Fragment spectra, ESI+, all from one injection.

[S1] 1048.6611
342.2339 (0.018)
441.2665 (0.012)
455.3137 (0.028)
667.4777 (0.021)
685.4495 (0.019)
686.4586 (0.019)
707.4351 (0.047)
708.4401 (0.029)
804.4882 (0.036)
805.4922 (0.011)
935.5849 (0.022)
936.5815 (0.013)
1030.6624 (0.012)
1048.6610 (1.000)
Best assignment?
C51H91N7NaO14+; most likely C51H91N7O14 as [M+Na]+. No structure assigned. Class: Carboxylic acids and derivatives. This ion alone may not settle the call. Confidence 0.86. RT = 7.4 min

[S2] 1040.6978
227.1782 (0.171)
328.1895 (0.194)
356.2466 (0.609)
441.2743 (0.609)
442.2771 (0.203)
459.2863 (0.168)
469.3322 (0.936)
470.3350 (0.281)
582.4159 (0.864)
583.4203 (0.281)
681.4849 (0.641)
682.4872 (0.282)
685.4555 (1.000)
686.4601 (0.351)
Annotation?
[M+H]+ of C52H93N7O14; a weak lead is CC(C)CCCCCCCCC(O)CC(=O)NC(CCC(=O)O)C(=O)NC(CC(C)C)C(=O)NC(CC(C)C)C(=O)NC(C(=O)NC(CC(=O)O)C(=O)NC(CC(C)C)C(=O)NC(CC(C)C)C(=O)O)C(C)C or something close to it. Class: Carboxylic acids and derivatives. Confidence 0.50. RT = 7.6 min.
Chance of each structure for C52H93N7O14 [M+H]+: CC(C)CCCCCCCCC(O)CC(=O)NC(CCC(=O)O)C(=O)NC(CC(C)C)C(=O)NC(CC(C)C)C(=O)NC(C(=O)NC(CC(=O)O)C(=O)NC(CC(C)C)C(=O)NC(CC(C)C)C(=O)O)C(C)C: 10%; Gageostatin A, CCC(C)CCCCCCCC(O)CC(=O)NC(CCC(=O)O)C(=O)NC(CC(C)C)C(=O)NC(CC(C)C)C(=O)NC(C(=O)NC(CC(=O)O)C(=O)NC(CC(C)C)C(=O)NC(CC(C)C)C(=O)O)C(C)C: 8%; CCCCCCCCCCCC(O)CC(=O)NC(CCC(=O)O)C(=O)NC(CC(C)C)C(=O)NC(CC(C)C)C(=O)NC(C(=O)NC(CC(=O)O)C(=O)NC(CC(C)C)C(=O)NC(CC(C)C)C(=O)O)C(C)C: 7%; not listed: 75%

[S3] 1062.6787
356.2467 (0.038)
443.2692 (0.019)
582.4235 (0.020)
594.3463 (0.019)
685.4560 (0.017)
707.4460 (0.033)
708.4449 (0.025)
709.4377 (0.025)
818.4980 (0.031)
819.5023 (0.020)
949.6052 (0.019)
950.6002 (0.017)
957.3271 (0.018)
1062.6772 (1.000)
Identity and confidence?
C52H93N7NaO14+; most likely C52H93N7O14 as [M+Na]+. No structure assigned. This ion alone may not settle the call. Confidence 0.84. RT = 7.7 min

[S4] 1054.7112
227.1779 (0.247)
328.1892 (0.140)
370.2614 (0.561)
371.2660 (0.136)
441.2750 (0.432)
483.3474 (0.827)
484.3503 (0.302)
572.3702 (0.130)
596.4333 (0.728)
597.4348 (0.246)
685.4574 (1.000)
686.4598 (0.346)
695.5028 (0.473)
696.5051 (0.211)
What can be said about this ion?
[M+H]+ of C53H95N7O14; a weak lead is CCC(C)CCCCCCCCC(O)CC(=O)NC(CCC(=O)O)C(=O)NC(CC(C)C)C(=O)NC(CC(C)C)C(=O)NC(C(=O)NC(CC(=O)O)C(=O)NC(CC(C)C)C(=O)NC(CC(C)C)C(=O)O)C(C)C or something close to it. Class: Carboxylic acids and derivatives. Confidence 0.52. RT = 7.9 min.
Chance of each structure for C53H95N7O14 [M+H]+: Gageostatin B, CCC(C)CC(C)CCCCCC(O)CC(=O)NC(CCC(=O)O)C(=O)NC(CC(C)C)C(=O)NC(CC(C)C)C(=O)NC(C(=O)NC(CC(=O)O)C(=O)NC(CC(C)C)C(=O)NC(CC(C)C)C(=O)O)C(C)C: 10%; CCC(C)CCCCCCCCC(O)CC(=O)NC(CCC(=O)O)C(=O)NC(CC(C)C)C(=O)NC(CC(C)C)C(=O)NC(C(=O)NC(CC(=O)O)C(=O)NC(CC(C)C)C(=O)NC(CC(C)C)C(=O)O)C(C)C: 9%; CC(C)CCCCCCCCCC(O)CC(=O)NC(CCC(=O)O)C(=O)NC(CC(C)C)C(=O)NC(CC(C)C)C(=O)NC(C(=O)NC(CC(=O)O)C(=O)NC(CC(C)C)C(=O)NC(CC(C)C)C(=O)O)C(C)C: 8%; not listed: 73%

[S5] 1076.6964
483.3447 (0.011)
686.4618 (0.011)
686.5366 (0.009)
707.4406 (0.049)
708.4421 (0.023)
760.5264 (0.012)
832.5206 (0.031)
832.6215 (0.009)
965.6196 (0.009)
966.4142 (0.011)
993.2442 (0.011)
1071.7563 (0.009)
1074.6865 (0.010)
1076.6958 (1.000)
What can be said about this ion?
[M+Na]+ of C53H95N7O14; a weak lead is CCC(C)CCCCCCCCC(O)CC(=O)NC(CCC(=O)O)C(=O)NC(CC(C)C)C(=O)NC(CC(C)C)C(=O)NC(C(=O)NC(CC(=O)O)C(=O)NC(CC(C)C)C(=O)NC(CC(C)C)C(=O)O)C(C)C or something close to it. Class: Carboxylic acids and derivatives. This ion alone may not settle the call. Confidence 0.51. RT = 7.9 min

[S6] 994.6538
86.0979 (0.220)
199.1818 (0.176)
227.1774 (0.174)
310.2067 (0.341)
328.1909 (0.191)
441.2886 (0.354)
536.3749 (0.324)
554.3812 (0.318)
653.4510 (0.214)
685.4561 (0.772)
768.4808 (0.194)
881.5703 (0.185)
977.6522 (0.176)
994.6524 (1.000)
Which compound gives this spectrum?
Low-mass fragments fit 86.0979 C5H12N+. RT = 8.0 min

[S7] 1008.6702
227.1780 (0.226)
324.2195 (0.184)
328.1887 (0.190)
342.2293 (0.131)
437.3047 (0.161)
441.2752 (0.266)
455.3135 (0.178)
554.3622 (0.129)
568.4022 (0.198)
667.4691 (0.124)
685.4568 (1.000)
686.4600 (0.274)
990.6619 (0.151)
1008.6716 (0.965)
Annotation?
Likely Surfactin A, CC(C)CCCCCCCC1CC(=O)NC(CCC(=O)O)C(=O)NC(CC(C)C)C(=O)NC(CC(C)C)C(=O)NC(C(C)C)C(=O)NC(CC(=O)O)C(=O)NC(CC(C)C)C(=O)NC(CC(C)C)C(=O)O1 or a close isomer (C51H89N7O13, [M+H]+). Class: Peptidomimetics. Confidence 0.86. RT = 8.1 min.
Chance of each structure for C51H89N7O13 [M+H]+: Surfactin A, CC(C)CCCCCCCC1CC(=O)NC(CCC(=O)O)C(=O)NC(CC(C)C)C(=O)NC(CC(C)C)C(=O)NC(C(C)C)C(=O)NC(CC(=O)O)C(=O)NC(CC(C)C)C(=O)NC(CC(C)C)C(=O)O1: 13%; CCC(C)CCCCCCC1CC(=O)NC(CCC(=O)O)C(=O)NC(CC(C)C)C(=O)NC(CC(C)C)C(=O)NC(C(C)C)C(=O)NC(CC(=O)O)C(=O)NC(CC(C)C)C(=O)NC(CC(C)C)C(=O)O1: 7%; CCC(C)C1NC(=O)C(CC(C)C)NC(=O)C(CC(=O)O)NC(=O)C(C(C)C)NC(=O)C(CC(C)C)NC(=O)C(CC(C)C)NC(=O)C(CCC(=O)O)NC(=O)CC(CCCCCCCC(C)C)OC1=O: 5%; not listed: 75%

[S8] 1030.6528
54.0357 (0.006) "C3H4N+"
202.1240 (0.005) "C13H16NO+"
346.1472 (0.005)
636.1678 (0.007)
639.7980 (0.005)
707.4492 (0.012)
845.4688 (0.006)
855.4280 (0.006)
862.4438 (0.006) "C39H65N7NaO13+"
868.7936 (0.006)
973.3369 (0.005)
1014.6413 (0.007)
1028.7213 (0.007)
1030.6536 (1.000) "precursor"
Annotation?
Likely Surfactin A, CC(C)CCCCCCCC1CC(=O)NC(CCC(=O)O)C(=O)NC(CC(C)C)C(=O)NC(CC(C)C)C(=O)NC(C(C)C)C(=O)NC(CC(=O)O)C(=O)NC(CC(C)C)C(=O)NC(CC(C)C)C(=O)O1 or a close isomer (C51H89N7O13, [M+Na]+). This ion alone may not settle the call. Confidence 0.82. RT = 8.1 min

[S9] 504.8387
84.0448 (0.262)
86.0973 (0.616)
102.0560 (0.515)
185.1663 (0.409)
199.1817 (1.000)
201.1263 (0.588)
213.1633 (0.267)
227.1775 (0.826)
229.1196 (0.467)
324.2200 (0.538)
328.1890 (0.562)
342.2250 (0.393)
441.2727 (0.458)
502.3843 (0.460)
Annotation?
Low-mass fragments fit 102.0560 C4H8NO2+, 86.0973 C5H12N+. RT = 8.2 min

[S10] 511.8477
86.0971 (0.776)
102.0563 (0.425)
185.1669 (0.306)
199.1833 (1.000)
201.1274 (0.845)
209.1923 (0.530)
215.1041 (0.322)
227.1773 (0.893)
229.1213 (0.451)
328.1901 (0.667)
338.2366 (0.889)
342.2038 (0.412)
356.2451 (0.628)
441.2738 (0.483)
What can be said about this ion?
Low-mass fragments fit 102.0563 C4H8NO2+, 86.0971 C5H12N+. RT = 8.5 min

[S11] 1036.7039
227.1782 (0.209)
229.1206 (0.129)
352.2524 (0.140)
370.2639 (0.122)
441.2764 (0.332)
465.3364 (0.136)
483.3478 (0.160)
554.3596 (0.154)
596.4321 (0.179)
685.4573 (0.652)
686.4623 (0.331)
923.6192 (0.123)
1018.6912 (0.149) "C53H92N7O12+ (loss of H2O)"
1036.7043 (1.000)
What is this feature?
C53H94N7O13+; most likely C53H93N7O13 as [M+H]+. No structure assigned. Confidence 0.96. RT = 8.7 min.
Chance of each structure for C53H93N7O13 [M+H]+: Surfactin C, CC(C)CCCCCCCCCC1CC(O)=NC(CCC(=O)O)C(O)=NC(CC(C)C)C(O)=NC(CC(C)C)C(O)=NC(C(C)C)C(O)=NC(CC(=O)O)C(O)=NC(CC(C)C)C(O)=NC(CC(C)C)C(=O)O1: 11%; CCCCCCCCCCCCC1CC(=O)NC(CCC(=O)O)C(=O)NC(CC(C)C)C(=O)NC(CC(C)C)C(=O)NC(C(C)C)C(=O)NC(CC(=O)O)C(=O)NC(CC(C)C)C(=O)NC(CC(C)C)C(=O)O1: 11%; CCC(C)CCCCCCCCC1CC(O)=NC(CCC(=O)O)C(O)=NC(CC(C)C)C(O)=NC(CC(C)C)C(O)=NC(C(C)C)C(O)=NC(CC(=O)O)C(O)=NC(CC(C)C)C(O)=NC(CC(C)C)C(=O)O1: 6%; CC(C)CCCCCCCCCCC1OC(=O)C(CC(C)C)NC(=O)C(CC(C)C)NC(=O)C(CC(=O)O)NC(=O)C(C(C)C)NC(=O)C(CC(C)C)NC(=O)C(CC(C)C)NC(=O)C(CCC(=O)O)NC1=O: 4%; not listed: 68%

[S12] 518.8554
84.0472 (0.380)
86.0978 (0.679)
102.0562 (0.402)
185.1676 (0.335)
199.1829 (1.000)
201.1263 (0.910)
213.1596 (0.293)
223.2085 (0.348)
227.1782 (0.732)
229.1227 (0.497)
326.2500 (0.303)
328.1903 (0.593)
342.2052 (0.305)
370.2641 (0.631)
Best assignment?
Low-mass fragments fit 102.0562 C4H8NO2+, 86.0978 C5H12N+. RT = 8.7 min

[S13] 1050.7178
199.1836 (0.238)
227.1779 (0.254)
229.1212 (0.235)
342.2060 (0.244)
370.2652 (0.287) "C14H36N5O6+"
455.2906 (0.419)
483.3471 (0.339)
596.4378 (0.485)
699.4720 (0.993)
700.4754 (0.520)
709.5145 (0.245)
711.4631 (0.217)
937.6340 (0.219)
1050.7170 (1.000) "precursor"
What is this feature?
Best ion formula, uncertain: C54H96N7O13+. The call may need more than this one scan. Confidence 0.58. RT = 8.9 min

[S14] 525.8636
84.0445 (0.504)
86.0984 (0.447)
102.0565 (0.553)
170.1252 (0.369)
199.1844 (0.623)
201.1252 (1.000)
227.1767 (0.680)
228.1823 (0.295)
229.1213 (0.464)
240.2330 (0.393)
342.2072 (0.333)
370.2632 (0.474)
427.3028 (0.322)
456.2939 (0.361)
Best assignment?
Low-mass fragments fit 102.0565 C4H8NO2+, 86.0984 C5H12N+. RT = 8.9 min

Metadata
Source given for the study: environmental samples
Mass spectrometer: maXis
Preparation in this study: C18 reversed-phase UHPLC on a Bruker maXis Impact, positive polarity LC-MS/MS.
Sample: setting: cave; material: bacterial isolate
Data set: Cave Bacteria Metabolic Profiling
Accession: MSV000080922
